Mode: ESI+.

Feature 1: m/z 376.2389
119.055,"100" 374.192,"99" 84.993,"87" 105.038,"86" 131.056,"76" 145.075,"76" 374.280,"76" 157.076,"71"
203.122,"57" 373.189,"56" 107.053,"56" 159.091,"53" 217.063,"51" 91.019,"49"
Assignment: Low-mass fragments fit 157.076 C10H9N2+, 145.075 C9H9N2+. RT 2.0 min.

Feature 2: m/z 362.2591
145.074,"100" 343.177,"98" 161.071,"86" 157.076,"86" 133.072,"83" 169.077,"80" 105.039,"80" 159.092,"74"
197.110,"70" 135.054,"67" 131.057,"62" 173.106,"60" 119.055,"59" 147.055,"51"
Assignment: Low-mass fragments fit 157.076 C10H9N2+. RT 1.8 min.

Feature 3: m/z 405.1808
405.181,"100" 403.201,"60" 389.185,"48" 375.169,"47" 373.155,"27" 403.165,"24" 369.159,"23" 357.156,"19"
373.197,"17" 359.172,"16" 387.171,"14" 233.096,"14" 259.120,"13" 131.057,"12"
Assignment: Mass differences fit CH2O to 375.169, 2 H2O to 369.159. Ion formula probably C24H25N2O4+. A better scan would help confirm this. RT 1.6 min.

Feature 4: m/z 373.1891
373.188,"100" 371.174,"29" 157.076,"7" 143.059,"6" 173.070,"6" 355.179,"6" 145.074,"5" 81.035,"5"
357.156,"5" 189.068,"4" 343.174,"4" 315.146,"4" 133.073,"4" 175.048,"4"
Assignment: Low-mass fragments fit 157.076 C10H9N2+. Formula candidates: C17H30N2O5P+, score 0.14. RT 0.9 min.

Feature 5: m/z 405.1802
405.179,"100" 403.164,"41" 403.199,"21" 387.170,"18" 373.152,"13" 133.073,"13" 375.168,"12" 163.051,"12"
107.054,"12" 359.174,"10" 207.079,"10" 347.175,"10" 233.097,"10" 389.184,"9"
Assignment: Mass differences fit CH2O to 375.168, CH4O to 373.152, CH2O2 to 359.174. Ion formula probably C24H25N2O4+. A better scan would help confirm this. RT 0.8 min.

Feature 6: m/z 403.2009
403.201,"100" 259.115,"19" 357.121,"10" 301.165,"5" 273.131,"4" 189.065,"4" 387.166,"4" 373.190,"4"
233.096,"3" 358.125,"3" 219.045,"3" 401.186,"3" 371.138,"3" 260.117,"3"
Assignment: Mass differences fit CH2O to 373.190. RT 1.5 min.

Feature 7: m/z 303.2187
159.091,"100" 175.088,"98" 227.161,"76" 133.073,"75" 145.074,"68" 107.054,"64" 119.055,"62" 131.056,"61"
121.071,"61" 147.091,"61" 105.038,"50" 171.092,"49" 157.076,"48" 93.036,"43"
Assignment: Low-mass fragments fit 157.076 C10H9N2+. RT 2.0 min.

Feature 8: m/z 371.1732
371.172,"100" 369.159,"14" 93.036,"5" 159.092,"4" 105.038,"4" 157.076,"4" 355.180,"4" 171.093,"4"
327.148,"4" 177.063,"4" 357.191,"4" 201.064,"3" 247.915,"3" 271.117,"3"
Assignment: Low-mass fragments fit 157.076 C10H9N2+. RT 1.8 min.

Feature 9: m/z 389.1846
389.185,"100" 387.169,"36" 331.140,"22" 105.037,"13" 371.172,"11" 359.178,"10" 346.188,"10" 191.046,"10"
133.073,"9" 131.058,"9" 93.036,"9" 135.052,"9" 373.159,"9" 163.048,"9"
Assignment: Ion formula probably C22H26N2NaO3+. Another ion of the same compound would help confirm this. RT 0.6 min.

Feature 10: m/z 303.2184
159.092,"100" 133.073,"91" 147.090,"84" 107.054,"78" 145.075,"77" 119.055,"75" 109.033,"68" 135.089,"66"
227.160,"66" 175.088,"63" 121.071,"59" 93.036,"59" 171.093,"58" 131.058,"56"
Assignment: Not annotated. RT 0.7 min.

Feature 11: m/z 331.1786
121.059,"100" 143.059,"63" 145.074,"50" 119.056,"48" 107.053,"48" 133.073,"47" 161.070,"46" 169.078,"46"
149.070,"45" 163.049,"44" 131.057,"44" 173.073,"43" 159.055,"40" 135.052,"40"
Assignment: Not annotated. RT 0.8 min.

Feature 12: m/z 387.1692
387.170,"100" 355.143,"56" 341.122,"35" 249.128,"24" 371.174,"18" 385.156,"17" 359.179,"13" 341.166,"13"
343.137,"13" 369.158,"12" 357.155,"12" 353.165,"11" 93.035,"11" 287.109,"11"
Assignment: Mass differences fit H2O to 369.158, CH4O to 355.143. RT 1.3 min.

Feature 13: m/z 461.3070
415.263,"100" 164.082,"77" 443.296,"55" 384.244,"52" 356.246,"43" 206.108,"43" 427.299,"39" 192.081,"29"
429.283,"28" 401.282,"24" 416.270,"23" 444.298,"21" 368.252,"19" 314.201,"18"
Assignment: Mass differences fit H2O to 443.296, C2H6O to 415.263. RT 2.1 min.

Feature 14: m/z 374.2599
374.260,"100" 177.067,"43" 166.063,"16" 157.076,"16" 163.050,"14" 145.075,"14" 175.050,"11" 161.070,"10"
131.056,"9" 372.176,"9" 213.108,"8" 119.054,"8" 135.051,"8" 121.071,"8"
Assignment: Low-mass fragments fit 157.076 C10H9N2+. RT 2.1 min.

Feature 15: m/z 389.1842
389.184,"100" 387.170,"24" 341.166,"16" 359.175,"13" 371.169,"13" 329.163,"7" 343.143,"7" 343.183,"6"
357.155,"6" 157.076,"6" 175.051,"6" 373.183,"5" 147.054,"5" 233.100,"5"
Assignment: Mass differences fit C2H4O2 to 329.163. Low-mass fragments fit 157.076 C10H9N2+. RT 1.8 min.

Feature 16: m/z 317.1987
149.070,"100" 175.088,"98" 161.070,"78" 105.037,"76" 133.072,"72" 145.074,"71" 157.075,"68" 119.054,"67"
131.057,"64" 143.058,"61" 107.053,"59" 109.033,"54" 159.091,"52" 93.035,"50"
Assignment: Unassigned. RT 1.7 min.

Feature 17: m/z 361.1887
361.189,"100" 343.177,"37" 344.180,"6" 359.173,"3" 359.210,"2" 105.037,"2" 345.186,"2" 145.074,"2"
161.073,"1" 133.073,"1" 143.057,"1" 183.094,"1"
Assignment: Mass differences fit H2O to 343.177. Ion formula probably C21H26N2NaO2+. Confidence 0.51. RT 1.6 min.

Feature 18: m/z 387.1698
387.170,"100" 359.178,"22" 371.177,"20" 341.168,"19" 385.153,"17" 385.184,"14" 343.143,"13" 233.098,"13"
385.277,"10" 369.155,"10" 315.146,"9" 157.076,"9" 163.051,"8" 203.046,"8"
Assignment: Ion formula probably C24H23N2O3+. A better scan would help confirm this. RT 2.0 min.

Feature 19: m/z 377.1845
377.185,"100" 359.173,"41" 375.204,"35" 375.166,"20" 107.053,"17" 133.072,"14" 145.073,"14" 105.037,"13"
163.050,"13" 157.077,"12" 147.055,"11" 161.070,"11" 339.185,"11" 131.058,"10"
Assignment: Mass differences fit H2O to 359.173. RT 1.1 min.

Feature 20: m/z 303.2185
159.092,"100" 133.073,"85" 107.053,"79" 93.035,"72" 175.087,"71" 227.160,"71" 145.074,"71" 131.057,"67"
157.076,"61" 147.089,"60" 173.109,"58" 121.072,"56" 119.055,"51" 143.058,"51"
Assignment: Low-mass fragments fit 157.076 C10H9N2+. RT 1.4 min.

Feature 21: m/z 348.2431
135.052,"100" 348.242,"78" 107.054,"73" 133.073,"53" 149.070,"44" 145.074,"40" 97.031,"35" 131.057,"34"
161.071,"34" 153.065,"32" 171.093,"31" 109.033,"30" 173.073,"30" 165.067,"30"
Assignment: Not annotated. RT 0.8 min.

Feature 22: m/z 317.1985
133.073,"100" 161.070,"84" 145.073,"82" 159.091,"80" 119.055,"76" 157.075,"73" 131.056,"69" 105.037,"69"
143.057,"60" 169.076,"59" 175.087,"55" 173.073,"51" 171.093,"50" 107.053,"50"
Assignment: Unknown. RT 0.9 min.

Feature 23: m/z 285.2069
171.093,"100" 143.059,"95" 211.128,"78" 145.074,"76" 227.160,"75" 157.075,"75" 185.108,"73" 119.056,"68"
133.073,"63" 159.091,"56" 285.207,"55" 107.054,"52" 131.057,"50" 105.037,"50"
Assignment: Not annotated. RT 1.9 min.

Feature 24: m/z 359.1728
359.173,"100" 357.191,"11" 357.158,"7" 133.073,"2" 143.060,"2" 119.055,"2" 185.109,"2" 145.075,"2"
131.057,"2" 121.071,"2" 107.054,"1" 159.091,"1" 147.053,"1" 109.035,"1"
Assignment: Low-mass fragments fit 143.060 C9H7N2+. RT 1.4 min.

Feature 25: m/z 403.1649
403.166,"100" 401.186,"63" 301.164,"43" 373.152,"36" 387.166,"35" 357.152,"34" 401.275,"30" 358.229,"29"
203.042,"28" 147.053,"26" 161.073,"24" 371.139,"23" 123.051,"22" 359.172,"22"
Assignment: Mass differences fit CH4O to 371.139. RT 1.2 min.

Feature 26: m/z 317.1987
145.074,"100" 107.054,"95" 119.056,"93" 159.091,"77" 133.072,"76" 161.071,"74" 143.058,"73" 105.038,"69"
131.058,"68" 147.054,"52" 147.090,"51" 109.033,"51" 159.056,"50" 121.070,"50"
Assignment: No annotation. RT 2.1 min.

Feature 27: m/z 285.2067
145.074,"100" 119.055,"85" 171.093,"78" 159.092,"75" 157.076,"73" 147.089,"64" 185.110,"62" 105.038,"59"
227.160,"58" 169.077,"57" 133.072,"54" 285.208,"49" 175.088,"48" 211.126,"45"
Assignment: Low-mass fragments fit 157.076 C10H9N2+. RT 0.6 min.

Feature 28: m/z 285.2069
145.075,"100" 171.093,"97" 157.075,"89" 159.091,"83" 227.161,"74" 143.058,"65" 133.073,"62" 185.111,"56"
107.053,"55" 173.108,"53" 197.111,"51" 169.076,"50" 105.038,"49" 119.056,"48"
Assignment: Low-mass fragments fit 173.108 C11H13N2+, 169.076 C11H9N2+. RT 1.3 min.

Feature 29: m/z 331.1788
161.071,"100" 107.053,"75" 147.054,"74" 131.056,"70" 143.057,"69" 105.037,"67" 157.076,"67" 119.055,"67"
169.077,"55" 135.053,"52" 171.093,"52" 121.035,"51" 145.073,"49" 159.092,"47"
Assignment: Low-mass fragments fit 157.076 C10H9N2+. RT 1.9 min.

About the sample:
Source: Sarcophyton glaucum
Instrument: maXis
Study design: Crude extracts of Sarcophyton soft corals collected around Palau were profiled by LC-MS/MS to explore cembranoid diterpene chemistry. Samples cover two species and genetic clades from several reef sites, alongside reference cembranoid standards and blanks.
Latitude and longitude as deposited: 7.70 N, 134.56 E
Extract: dichloromethane-methanol (1:1)
Strain: S. glaucum clade D
Material: soft coral crude extract
Method: C18 reverse phase, ESI positive, maXis
Dataset: Sarcophyton coral samples from Palau
Repository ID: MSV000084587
